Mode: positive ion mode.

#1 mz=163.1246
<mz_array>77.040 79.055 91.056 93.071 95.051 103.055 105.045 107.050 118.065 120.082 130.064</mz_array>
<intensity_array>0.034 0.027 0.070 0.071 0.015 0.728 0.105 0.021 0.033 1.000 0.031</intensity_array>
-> By mass alone: 120.082 C8H10N+, 103.055 C8H7+, 93.071 C7H9+. Formula: undetermined. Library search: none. Retention time: 0.5 min.

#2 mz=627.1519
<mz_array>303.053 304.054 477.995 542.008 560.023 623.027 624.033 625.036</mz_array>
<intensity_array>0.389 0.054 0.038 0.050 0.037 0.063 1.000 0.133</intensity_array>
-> Ion formula probably C27H31O17+. This scan alone may not settle the call. Some main peaks are unassigned, so the spectrum may be mixed. Retention time: 3.5 min.

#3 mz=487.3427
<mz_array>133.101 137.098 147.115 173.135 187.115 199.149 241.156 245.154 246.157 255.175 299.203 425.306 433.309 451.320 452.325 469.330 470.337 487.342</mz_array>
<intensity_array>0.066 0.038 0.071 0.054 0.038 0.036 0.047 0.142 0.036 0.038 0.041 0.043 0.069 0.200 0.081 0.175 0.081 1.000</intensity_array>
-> Ion C30H47O5+, likely [M+H]+ of C30H46O5; structure open. Confidence 0.89. Retention time: 4.9 min.
Chance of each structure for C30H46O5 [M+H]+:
  11-Anhydro-16-oxoalisol A, CC(CC(O)C(O)C(C)(C)O)C1=C2C=CC3C4(C)CCC(=O)C(C)(C)C4CCC3(C)C2(C)CC1=O 0.30
  CC1(C(=O)O)CCC2(C)CCC3(C)C(=CC(=O)C4C5(C)CC(O)C(O)C(C)(C)C5CCC43C)C2C1 0.11
  other 0.59
Assigned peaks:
  133.101: C10H13+
  199.149: C15H19+
  245.154: C16H21O2+
  255.175: C18H23O+
  299.203: C20H27O2+
  425.306: C28H41O3+
  433.309: C30H41O2+
  451.320: C30H43O3+
  469.330: C30H45O4+
  470.337: C30H46O4+•
  487.342: precursor

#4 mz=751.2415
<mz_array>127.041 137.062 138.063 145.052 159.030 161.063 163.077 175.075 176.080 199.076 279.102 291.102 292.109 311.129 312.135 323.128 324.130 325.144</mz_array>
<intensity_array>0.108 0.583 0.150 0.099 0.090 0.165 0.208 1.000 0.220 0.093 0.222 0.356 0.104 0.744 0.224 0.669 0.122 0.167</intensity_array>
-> Ion formula probably C35H43O18+. Confidence 0.77. Retention time: 3.8 min.
Assigned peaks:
  159.030: C6H7O5+
  175.075: C11H11O2+
  199.076: C13H11O2+
  279.102: C18H15O3+
  291.102: C19H15O3+
  292.109: C19H16O3+•
  311.129: C19H19O4+
  323.128: C20H19O4+
  325.144: C20H21O4+

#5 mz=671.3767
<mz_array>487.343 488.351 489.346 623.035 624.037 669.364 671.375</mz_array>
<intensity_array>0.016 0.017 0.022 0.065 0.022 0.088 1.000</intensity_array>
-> Ion C36H56NaO10+, likely [M+Na]+ of C36H56O10; structure open. Retention time: 4.9 min.

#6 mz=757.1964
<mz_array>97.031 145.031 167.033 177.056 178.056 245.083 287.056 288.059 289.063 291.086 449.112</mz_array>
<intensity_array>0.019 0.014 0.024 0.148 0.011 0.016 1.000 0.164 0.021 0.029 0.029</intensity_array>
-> Tentatively COc1cc(C=CC(=O)OCC2(O)COC(OC3C(Oc4cc(O)c5c(=O)cc(-c6ccc(O)c(O)c6)oc5c4)OC(CO)C(O)C3O)C2O)ccc1O or a related isomer (C36H36O18, [M+H]+). Likely class: Flavonoids. Confidence 0.50. Retention time: 4.2 min.
Chance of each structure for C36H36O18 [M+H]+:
  COc1cc(C=CC(=O)OCC2(O)COC(OC3C(Oc4cc(O)c5c(=O)cc(-c6ccc(O)c(O)c6)oc5c4)OC(CO)C(O)C3O)C2O)ccc1O 0.27
  other 0.73
Assigned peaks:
  287.056: C15H11O6+

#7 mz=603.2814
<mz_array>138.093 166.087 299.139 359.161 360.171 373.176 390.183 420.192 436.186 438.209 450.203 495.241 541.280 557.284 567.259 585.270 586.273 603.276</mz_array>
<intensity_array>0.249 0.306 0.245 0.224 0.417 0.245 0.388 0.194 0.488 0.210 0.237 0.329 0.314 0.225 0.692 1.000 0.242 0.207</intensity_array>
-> Ion formula probably C33H39N4O7+. Confidence 0.79. Retention time: 4.6 min.
Chance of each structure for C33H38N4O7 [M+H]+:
  CCC1=C(C)C(C=c2[nH]c(=Cc3[nH]c(C=C4NC(=O)C(C)=C4CCO)c(C)c3CCC(=O)O)c(CCC(=O)O)c2C)=NC1=O 0.08
  CC=C1C(C=c2[nH]c(=Cc3[nH]c(C=C4NC(=O)C(CC)=C4C)c(C)c3C(O)CC(=O)O)c(CCC(=O)O)c2C)=NC(=O)C1C (in silico) 0.04
  other 0.88
Assigned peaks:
  166.087: C9H12NO2+
  299.139: C17H19N2O3+
  359.161: C19H23N2O5+
  360.171: C22H22N3O2+
  373.176: C20H25N2O5+
  420.192: C24H26N3O4+
  436.186: C24H26N3O5+
  450.203: C25H28N3O5+
  495.241: C30H31N4O3+
  541.280: C32H37N4O4+
  567.259: C33H35N4O5+
  585.270: C33H37N4O6+
  603.276: precursor

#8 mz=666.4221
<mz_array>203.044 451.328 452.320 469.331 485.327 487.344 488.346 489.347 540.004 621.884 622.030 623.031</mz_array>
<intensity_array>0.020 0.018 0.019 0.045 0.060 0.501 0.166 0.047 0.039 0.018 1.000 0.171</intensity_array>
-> Ion formula probably C36H60NO10+. This ion alone may not settle the call. Some main peaks are unassigned, so the spectrum may be mixed. Retention time: 4.9 min.

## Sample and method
Source given for the study: food metagenome
Acquired on: maXis
Preparation in this study: Food samples extracted following Global FoodOmics protocol; analysed by untargeted LC-MS/MS on a maXis qTOF instrument; injection volume and dilution vary.
Method: dilution 1x
Material: celery, stalk
Project: GFOP - subsets - Qemistree
Accession: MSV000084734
